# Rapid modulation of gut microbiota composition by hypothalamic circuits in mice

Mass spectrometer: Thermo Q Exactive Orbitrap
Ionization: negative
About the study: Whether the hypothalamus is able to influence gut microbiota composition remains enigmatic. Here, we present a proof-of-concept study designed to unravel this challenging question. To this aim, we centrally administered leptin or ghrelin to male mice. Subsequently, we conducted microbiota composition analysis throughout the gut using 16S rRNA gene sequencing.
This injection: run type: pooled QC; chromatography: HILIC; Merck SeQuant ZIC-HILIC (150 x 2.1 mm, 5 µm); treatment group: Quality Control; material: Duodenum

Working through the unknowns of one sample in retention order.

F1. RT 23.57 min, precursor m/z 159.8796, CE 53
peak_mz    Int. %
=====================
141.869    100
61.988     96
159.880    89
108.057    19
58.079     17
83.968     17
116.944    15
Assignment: Mass differences fit H2O to 141.869. No confident formula. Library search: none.

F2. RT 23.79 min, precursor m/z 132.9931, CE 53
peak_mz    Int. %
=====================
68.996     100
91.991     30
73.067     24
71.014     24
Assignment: Ion formula probably C7HO3-. The spectrum may be mixed.

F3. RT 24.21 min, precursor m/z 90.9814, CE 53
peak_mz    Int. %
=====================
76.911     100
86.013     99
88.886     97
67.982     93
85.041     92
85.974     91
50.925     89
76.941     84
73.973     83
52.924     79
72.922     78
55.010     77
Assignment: Likely inorganic or metal-containing ion. The spectrum may be mixed.
